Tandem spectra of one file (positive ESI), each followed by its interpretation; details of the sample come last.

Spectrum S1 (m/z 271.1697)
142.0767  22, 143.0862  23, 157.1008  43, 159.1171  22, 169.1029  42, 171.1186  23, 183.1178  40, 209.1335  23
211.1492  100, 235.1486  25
Best ion formula, uncertain: C18H23O2+. Another ion of the same compound would help confirm this. tR 4.9 min.

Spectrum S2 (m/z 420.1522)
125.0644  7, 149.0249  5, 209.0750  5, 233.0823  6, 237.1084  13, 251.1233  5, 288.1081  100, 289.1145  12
Precursor loses C5H8O4 to 288.1081. tR 0.6 min.

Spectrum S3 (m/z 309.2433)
79.0547  47 "C6H7+", 81.0713  35, 91.0542  38 "C7H7+", 93.0699  67 "C7H9+", 95.0857  44 "C7H11+", 105.0695  94 "C8H9+", 119.0855  59 "C9H11+ (C10H22O3 lost)", 121.1002  37 "C9H13+ (C10H20O3 lost)"
133.1019  100 "C10H13+ (C9H20O3 lost)", 147.1159  75 "C11H15+ (C8H18O3 lost)"
Tentatively the lipid FA 18:3;O methyl ester (C19H32O3, [M+H]+). Estimated probability 0.53. tR 4.8 min.

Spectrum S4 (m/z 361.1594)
97.0677  14, 107.0489  25 "C7H7O+", 148.0733  18, 153.0362  33 "C8H9OS+", 188.0713  16 "C11H10NO2+ (C8H15NOS lost)", 217.0981  100 "C12H13N2O2+ (C7H12OS lost)", 218.1042  59 "C12H14N2O2+•", 219.1055  14
245.0947  26 "C10H17N2O3S+ (C9H8 lost)", 246.1014  12
Likely Fusaperazine E, CSC1C(=O)N(C)C(=Cc2ccc(OCC=C(C)C)cc2)C(=O)N1C (C19H24N2O3S, [M+H]+). Estimated probability 0.81. tR 4.7 min.
Possible structures for C19H24N2O3S [M+H]+ (probability): Fusaperazine E, CSC1C(=O)N(C)C(=Cc2ccc(OCC=C(C)C)cc2)C(=O)N1C (0.81); other (0.19)

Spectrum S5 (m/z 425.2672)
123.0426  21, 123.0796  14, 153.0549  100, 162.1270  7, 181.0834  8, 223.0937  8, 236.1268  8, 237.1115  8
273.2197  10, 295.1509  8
Small ions: 153.0549 C8H9O3+. tR 5.1 min.

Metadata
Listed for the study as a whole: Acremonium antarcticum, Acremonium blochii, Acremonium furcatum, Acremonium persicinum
MS platform: impact HD
Preparation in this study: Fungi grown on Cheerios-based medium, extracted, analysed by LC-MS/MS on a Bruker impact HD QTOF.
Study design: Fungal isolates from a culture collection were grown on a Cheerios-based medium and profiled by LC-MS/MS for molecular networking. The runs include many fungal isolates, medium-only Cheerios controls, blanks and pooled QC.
Method: LC-MS/MS, Bruker impact HD
Medium: Cheerios-based medium
Project: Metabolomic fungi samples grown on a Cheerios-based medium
Tags: Metabolomic, fungi, Microbes, Cheerios
